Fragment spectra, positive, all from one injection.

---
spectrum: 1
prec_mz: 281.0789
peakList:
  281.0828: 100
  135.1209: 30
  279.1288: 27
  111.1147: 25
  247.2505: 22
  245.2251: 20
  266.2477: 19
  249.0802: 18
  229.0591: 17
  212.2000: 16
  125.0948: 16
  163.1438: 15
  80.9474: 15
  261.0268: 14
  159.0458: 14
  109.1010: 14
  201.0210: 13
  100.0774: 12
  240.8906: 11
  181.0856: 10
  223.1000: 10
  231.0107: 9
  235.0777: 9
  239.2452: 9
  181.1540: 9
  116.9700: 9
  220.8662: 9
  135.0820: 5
Fragments with one fitting formula: 109.1010 C8H13+. Observed at 644 s.

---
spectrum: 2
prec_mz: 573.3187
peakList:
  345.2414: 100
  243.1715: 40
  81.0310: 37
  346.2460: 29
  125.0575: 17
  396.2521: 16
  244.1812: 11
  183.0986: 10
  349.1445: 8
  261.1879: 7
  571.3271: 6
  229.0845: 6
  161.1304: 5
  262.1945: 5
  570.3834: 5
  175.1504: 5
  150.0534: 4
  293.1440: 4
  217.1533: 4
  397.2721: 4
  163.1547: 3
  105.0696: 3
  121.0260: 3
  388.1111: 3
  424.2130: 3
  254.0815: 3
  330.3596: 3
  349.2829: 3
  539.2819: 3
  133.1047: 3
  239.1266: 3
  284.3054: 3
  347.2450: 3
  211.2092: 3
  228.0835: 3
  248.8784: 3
Best ion formula, uncertain: C34H46NaO6+. Confidence 0.57. Observed at 644 s.
Annotated peaks: 81.0310 = C3H6NaO+ | 125.0575 = C5H10NaO2+ | 183.0986 = C8H16NaO3+ | 243.1715 = C15H24NaO+ | 244.1812 = C17H24O+• | 349.1445 = C22H21O4+ | 396.2521 = C22H36O6+•

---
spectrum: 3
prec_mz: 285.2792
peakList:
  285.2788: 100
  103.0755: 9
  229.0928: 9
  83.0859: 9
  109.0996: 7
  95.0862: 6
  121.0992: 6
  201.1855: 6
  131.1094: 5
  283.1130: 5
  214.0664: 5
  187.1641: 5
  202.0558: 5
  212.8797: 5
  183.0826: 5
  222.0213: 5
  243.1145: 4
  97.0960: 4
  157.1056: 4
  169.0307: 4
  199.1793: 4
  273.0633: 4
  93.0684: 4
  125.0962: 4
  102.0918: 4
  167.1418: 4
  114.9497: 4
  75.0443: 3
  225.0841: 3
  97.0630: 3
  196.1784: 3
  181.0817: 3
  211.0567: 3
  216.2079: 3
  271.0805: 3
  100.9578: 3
Ion formula C18H37O2+; adduct and structure open. Observed at 654 s.

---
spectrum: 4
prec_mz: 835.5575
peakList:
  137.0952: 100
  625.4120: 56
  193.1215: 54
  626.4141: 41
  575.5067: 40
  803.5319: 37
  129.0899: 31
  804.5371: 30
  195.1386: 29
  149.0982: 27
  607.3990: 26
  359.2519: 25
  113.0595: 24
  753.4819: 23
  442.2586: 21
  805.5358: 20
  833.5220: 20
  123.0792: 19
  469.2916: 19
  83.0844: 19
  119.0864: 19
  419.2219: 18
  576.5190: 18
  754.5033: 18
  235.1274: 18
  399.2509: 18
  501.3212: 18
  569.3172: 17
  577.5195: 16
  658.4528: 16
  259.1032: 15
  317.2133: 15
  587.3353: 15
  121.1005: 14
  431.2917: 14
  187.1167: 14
Best ion formula, uncertain: C47H79O12+. This scan alone may not settle the call. Confidence 0.77. Observed at 654 s.
Annotated peaks: 113.0595 = C6H9O2+ | 119.0864 = C9H11+ | 121.1005 = C9H13+ | 137.0952 = C9H13O+ | 193.1215 = C12H17O2+ | 195.1386 = C12H19O2+ | 259.1032 = C8H19O9+ | 399.2509 = C25H35O4+ | 419.2219 = C27H31O4+ | 431.2917 = C30H39O2+ | 501.3212 = C30H45O6+ | 577.5195 = C37H69O4+ | 625.4120 = C31H61O12+ | 626.4141 = C38H58O7+• | 753.4819 = C41H69O12+ (C6H10 lost) | 754.5033 = C45H70O9+• | 803.5319 = C46H75O11+ (CH4O lost) | 804.5371 = C46H76O11+•

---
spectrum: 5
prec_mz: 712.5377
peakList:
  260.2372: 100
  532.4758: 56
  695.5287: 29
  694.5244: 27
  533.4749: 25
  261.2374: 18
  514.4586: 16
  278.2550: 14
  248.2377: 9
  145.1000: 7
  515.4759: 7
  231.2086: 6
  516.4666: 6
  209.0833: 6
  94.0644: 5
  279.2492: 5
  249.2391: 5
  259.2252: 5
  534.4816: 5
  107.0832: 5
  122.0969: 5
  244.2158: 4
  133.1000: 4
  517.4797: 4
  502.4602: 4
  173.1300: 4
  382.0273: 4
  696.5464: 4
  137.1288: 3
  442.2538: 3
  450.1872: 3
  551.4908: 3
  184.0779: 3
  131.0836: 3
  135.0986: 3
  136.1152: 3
A weak lead: HexCer 34:3;O3, C40H73NO9, [M+H]+. Confidence 0.55. Observed at 655 s.
Annotated peaks: 94.0644 = C6H8N+ | 122.0969 = C8H12N+ | 248.2377 = C17H30N+ | 259.2252 = C15H31O3+ | 260.2372 = C18H30N+ | 517.4797 = C31H65O5+ (C9H9NO4 lost) | 533.4749 = C31H65O6+ (C9H9NO3 lost) | 694.5244 = C40H72NO8+ (H2O lost) | 695.5287 = C40H73NO8+•

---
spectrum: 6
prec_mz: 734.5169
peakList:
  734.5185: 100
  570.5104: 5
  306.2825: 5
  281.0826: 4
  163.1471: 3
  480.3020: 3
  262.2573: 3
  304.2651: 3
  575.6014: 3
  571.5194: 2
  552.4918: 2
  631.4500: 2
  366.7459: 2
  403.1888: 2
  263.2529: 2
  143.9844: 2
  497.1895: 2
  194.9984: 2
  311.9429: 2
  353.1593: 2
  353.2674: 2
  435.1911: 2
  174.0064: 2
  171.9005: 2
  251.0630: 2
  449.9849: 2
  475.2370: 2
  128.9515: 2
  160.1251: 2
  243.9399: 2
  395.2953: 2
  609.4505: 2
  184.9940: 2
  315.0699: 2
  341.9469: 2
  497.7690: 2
Ion formula C40H73NNaO9+; adduct and structure open. This ion alone may not settle the call. Observed at 656 s.

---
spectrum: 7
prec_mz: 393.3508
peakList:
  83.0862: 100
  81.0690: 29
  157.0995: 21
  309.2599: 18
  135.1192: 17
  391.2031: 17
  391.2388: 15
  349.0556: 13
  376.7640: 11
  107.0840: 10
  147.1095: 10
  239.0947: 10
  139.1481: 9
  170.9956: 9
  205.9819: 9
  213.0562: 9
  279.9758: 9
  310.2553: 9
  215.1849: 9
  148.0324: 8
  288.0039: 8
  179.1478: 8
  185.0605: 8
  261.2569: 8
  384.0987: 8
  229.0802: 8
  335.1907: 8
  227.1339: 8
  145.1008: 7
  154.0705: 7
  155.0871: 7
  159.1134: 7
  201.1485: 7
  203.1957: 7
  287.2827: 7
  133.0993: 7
Fragments with one fitting formula: 145.1008 C11H13+, 139.1481 C10H19+, 83.0862 C6H11+, 81.0690 C6H9+. Observed at 657 s.

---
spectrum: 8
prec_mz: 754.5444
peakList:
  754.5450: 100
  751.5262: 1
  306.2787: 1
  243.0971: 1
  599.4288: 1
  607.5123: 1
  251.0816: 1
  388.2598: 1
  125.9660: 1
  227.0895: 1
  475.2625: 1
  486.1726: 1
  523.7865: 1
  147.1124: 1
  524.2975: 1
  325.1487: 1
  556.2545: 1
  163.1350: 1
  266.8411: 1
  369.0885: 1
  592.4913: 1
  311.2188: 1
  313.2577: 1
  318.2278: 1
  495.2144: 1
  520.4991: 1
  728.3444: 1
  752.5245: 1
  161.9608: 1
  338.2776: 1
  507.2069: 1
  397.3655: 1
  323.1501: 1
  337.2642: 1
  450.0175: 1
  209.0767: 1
Best ion formula, uncertain: C40H77NNaO10+. This scan alone may not settle the call. Observed at 660 s.

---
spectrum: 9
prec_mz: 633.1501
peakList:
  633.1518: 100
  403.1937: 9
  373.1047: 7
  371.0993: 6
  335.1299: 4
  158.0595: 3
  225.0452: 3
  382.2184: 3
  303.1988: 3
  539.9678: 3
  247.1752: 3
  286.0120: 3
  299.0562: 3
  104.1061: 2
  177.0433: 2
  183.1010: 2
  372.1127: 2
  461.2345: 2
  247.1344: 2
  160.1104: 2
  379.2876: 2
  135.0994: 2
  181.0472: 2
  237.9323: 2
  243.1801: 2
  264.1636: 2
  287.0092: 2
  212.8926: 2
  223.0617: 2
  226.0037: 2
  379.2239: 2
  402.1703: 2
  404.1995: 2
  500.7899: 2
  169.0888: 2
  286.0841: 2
Fragments with one fitting formula: 104.1061 C5H14NO+. Often a marker: 104.1061 (choline); isomers are possible. Observed at 662 s.

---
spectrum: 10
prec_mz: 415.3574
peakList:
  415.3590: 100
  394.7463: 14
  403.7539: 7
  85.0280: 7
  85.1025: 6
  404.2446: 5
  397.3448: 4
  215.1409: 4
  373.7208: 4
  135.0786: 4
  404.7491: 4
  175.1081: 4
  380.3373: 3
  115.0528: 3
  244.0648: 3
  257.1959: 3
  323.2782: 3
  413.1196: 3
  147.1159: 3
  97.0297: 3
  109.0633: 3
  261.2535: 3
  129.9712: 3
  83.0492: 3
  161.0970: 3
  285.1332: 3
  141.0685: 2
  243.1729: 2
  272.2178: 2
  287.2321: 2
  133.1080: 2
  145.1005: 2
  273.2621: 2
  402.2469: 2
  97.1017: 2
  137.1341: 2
Best ion formula, uncertain: C28H47O2+. Observed at 664 s.

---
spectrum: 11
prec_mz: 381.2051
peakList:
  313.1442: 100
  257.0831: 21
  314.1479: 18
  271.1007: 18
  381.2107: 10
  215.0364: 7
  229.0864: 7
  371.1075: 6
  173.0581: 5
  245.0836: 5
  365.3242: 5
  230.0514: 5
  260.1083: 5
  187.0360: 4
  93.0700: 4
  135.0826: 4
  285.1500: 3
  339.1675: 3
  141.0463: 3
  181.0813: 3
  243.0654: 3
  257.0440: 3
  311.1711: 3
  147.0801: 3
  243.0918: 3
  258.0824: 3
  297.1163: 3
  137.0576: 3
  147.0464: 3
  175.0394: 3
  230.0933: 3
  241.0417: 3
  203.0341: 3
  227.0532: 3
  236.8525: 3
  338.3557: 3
Best ion formula, uncertain: C22H30NaO4+. This scan alone may not settle the call. Observed at 667 s.

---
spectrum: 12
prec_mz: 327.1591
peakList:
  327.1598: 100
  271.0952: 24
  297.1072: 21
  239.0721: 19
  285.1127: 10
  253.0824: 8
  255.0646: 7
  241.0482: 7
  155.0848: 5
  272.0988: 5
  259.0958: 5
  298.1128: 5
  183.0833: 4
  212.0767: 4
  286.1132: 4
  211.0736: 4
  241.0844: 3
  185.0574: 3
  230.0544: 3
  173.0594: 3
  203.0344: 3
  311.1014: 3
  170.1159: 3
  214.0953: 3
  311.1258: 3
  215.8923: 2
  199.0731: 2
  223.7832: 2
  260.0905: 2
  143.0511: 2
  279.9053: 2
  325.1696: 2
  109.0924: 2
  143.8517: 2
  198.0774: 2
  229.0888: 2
Ion formula C20H23O4+; adduct and structure open. This scan alone may not settle the call. Observed at 669 s.

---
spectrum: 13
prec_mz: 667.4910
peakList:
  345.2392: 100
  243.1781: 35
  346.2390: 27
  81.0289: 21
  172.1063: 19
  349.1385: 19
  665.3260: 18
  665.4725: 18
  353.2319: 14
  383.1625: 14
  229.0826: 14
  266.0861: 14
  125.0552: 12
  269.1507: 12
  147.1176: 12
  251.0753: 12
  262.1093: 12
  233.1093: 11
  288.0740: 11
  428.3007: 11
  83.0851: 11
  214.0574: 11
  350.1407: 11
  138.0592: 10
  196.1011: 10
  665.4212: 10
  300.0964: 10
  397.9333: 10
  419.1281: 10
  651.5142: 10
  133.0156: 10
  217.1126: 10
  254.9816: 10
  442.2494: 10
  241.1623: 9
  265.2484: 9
Best ion formula, uncertain: C40H68NaO6+. This scan alone may not settle the call. Observed at 669 s.

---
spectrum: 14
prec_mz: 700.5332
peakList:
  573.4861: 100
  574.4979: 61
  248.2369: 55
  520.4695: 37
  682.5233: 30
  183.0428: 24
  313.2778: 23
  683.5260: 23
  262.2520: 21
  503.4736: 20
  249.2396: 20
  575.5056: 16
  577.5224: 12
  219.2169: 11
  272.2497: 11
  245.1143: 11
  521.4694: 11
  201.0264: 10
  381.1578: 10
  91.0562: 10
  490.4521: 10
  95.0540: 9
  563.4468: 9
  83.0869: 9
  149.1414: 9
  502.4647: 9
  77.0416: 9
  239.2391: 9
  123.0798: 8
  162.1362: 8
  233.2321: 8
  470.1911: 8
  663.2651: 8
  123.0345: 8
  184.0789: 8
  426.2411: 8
A weak lead: HexCer 33:2;O3, C39H73NO9, [M+H]+. Confidence 0.58. Observed at 670 s.
Annotated peaks: 123.0798 = C8H11O+ | 201.0264 = C7H7NO6+• | 248.2369 = C17H30N+ | 262.2520 = C18H32N+ | 272.2497 = C20H32+• | 313.2778 = C22H35N+• | 520.4695 = C33H62NO3+ (C6H12O6 lost) | 521.4694 = C37H61O+ (C2H13NO8 lost) | 573.4861 = C37H65O4+ (C2H9NO5 lost) | 574.4979 = C37H66O4+• | 575.5056 = C37H67O4+ (C2H7NO5 lost) | 682.5233 = C39H72NO8+ (H2O lost)

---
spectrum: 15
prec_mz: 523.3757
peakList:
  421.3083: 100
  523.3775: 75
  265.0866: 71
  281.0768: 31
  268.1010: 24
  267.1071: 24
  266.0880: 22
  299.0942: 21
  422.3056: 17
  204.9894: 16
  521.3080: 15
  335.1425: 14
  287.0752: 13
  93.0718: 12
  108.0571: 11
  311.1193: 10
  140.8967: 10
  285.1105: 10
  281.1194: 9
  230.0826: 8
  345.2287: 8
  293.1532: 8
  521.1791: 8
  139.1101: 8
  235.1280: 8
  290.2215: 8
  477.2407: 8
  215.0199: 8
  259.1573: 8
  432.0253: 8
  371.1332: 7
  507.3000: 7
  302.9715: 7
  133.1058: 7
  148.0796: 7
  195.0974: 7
Best ion formula, uncertain: C32H52NaO4+. Observed at 670 s.

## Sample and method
Species: Citrus sinensis
Mass spectrometer: maXis 4G
Preparation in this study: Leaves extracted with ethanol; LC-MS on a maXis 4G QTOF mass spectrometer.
Study design: Leaf tissue of sweet orange trees from orchards was profiled by untargeted metabolomics. Trees include huanglongbing (greening) affected trees and survivor trees with modest decline.
Extract: ethanol
Material: leaf
Method: maXis 4G LC-MS
Dataset: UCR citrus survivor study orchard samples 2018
